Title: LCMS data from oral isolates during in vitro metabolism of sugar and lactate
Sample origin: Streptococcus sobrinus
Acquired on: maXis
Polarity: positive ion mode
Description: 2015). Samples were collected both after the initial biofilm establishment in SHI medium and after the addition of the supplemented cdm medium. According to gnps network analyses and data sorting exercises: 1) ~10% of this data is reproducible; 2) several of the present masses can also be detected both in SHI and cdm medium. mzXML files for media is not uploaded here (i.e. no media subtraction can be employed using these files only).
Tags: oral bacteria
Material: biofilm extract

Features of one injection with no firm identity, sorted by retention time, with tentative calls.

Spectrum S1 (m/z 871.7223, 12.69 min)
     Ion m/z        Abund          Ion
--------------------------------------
    447.3543          999
    448.3595          361
    245.0716          122
    365.2942          120
    172.1106          118
    533.3187          118
    449.2988          109
    477.3417          107
    522.5976          105   C36H76N+
    557.2132          105
Annotation?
Tentative composition C50H96N4NaO6+. Another ion of the same compound would help confirm this.

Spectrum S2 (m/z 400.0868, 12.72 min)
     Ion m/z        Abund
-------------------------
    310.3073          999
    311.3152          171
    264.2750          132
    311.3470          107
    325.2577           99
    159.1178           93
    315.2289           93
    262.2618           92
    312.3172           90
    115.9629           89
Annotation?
Unassigned.

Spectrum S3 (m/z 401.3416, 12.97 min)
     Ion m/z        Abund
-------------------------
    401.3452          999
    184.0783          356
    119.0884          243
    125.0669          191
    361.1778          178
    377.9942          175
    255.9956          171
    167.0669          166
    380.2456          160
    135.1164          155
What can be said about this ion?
Tentative composition C27H45O2+. Some main peaks are unassigned, so the spectrum may be mixed.

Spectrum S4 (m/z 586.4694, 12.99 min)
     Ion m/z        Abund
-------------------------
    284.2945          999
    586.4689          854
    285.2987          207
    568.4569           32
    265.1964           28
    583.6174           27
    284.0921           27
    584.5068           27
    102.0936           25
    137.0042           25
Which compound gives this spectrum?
Ranked ion formulas (unconfirmed): C33H64NO7+ 0.87. If right, neutral C33H63NO7, [M+H]+.

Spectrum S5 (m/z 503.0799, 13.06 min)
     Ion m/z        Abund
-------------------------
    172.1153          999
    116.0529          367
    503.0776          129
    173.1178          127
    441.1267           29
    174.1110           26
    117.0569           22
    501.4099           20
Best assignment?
Ranked ion formulas (unconfirmed): C19H23N2O10S2+ 0.11.

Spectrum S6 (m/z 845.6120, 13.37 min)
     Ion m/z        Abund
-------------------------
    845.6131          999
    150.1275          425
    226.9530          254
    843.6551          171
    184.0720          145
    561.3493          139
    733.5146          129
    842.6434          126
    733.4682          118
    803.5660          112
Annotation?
Losses from the precursor: C3H6 to 803.5660.

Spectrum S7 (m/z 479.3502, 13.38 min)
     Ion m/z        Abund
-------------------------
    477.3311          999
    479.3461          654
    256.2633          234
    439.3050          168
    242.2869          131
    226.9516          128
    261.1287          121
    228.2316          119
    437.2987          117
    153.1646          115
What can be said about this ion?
Losses from the precursor: C3H6 to 437.2987. Small ions: 153.1646 C11H21+.

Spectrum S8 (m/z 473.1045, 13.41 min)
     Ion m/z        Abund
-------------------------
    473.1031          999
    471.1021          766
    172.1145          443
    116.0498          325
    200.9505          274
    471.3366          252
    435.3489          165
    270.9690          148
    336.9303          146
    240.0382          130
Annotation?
Not annotated.
